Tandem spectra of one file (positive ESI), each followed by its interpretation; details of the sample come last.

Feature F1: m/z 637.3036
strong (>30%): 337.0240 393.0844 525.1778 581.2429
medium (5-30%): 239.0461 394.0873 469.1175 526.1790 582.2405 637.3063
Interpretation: Tentative composition C33H51O8P2+. Retention 8.6 min.
Possible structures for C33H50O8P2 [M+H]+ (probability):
- CC(C)(C)c1ccc(OP2(=O)OCC3(CO2)COP(=O)(Oc2ccc(C(C)(C)C)cc2C(C)(C)C)OC3)c(C(C)(C)C)c1 (0.47)
- other (0.53)
Peak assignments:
- m/z 239.0461 C11H12O4P+
- m/z 393.0844 C15H23O8P2+
- m/z 469.1175 C21H27O8P2+
- m/z 525.1778 C25H35O8P2+
- m/z 581.2429 C29H43O8P2+
- m/z 637.3063 precursor

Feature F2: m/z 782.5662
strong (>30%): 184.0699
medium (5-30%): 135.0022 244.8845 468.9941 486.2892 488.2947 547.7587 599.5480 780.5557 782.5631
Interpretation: Tentative composition C44H81NO8P+. Retention 7.5 min.

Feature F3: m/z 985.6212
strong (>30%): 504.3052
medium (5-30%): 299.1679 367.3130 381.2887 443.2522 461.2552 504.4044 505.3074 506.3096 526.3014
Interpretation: A weak lead: LPE 18:0, C23H48NO7P, [2M+Na]+. Another ion of the same compound would help confirm this. Retention 7.3 min.

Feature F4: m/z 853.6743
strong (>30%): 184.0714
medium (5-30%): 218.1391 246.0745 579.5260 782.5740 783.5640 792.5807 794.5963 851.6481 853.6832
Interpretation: Tentative composition C47H95N2NaO7P+. A better scan would help confirm this. Retention 8.6 min.

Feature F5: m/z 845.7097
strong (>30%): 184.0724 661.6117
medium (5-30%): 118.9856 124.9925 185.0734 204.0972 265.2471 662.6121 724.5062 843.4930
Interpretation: A weak lead: PC O-40:2, C48H94NO7P, [M+NH4]+. Retention 8.1 min.

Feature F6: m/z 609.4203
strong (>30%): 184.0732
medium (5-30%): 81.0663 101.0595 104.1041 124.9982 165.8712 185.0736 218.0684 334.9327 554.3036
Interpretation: A weak lead: PC 22:1, C30H58NO8P, [M+NH4]+. A better scan would help confirm this. Retention 8.1 min.
Peak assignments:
- m/z 101.0595 C5H9O2+

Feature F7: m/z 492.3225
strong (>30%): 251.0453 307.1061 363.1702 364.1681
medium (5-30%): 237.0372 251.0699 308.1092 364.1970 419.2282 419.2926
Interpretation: Tentative composition C28H47NO4P+. Another ion of the same compound would help confirm this. Retention 8.3 min.
Peak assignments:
- m/z 251.0453 C12H12O4P+
- m/z 307.1061 C16H20O4P+
- m/z 363.1702 C20H28O4P+
- m/z 364.1681 C19H27NO4P+

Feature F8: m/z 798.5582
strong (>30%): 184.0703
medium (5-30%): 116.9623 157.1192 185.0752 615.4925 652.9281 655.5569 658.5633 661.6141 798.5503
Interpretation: Tentative composition C44H81NO9P+. A better scan would help confirm this. Retention 8.3 min.

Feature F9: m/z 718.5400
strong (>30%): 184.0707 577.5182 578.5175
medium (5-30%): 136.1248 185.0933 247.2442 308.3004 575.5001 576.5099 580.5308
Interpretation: The ion is C39H77NO8P+. Retention 8.6 min.

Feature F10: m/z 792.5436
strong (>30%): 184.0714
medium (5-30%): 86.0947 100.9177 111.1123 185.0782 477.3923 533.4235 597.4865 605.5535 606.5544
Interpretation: By mass alone: 86.0947 C5H12N+. Formula: undetermined. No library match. Retention 7.9 min.

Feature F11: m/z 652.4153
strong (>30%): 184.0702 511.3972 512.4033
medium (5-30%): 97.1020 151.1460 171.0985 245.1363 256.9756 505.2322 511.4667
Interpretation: Neutral losses: C2H8NO4P to 511.3972. By mass alone: 97.1020 C7H13+. Formula: undetermined. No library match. Retention 8.0 min.

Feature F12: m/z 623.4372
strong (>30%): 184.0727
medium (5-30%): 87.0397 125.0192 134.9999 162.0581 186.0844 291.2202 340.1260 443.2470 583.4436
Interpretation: A weak lead: PC 23:1, C31H60NO8P, [M+NH4]+. A better scan would help confirm this. Retention 8.5 min.
Peak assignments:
- m/z 443.2470 C18H40N2O8P+

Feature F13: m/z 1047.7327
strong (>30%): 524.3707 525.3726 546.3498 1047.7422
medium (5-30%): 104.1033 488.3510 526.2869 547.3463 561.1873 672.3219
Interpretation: The ion is C52H109N2O14P2+. A better scan would help confirm this. Some main peaks are unassigned, so the spectrum may be mixed. Retention 7.4 min.

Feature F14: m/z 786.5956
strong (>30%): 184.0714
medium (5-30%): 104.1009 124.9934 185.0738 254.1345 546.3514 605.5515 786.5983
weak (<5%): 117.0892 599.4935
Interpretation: Tentative composition C44H85NO8P+. Retention 7.5 min.
Peak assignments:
- m/z 117.0892 C6H13O2+
- m/z 546.3514 C28H53NO7P+
- m/z 605.5515 C39H73O4+
- m/z 786.5983 precursor

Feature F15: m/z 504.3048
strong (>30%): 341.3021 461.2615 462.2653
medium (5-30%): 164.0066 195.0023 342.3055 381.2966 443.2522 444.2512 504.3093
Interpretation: A weak lead: LPE 18:0, C23H48NO7P, [M+Na]+. Retention 7.4 min.
Peak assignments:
- m/z 164.0066 C2H8NNaO4P+
- m/z 195.0023 C3H9NaO6P+
- m/z 341.3021 C21H41O3+
- m/z 381.2966 C21H42NaO4+
- m/z 443.2522 C21H41NaO6P+
- m/z 461.2615 C21H43NaO7P+
- m/z 504.3093 precursor

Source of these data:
Study organism: Homo sapiens
Mass spectrometer: maXis
Preparation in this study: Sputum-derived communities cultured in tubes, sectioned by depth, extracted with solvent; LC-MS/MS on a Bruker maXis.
This injection: treatment: tobramycin; material: sputum culture section
Project: 3D WinCF Tubes
Accession: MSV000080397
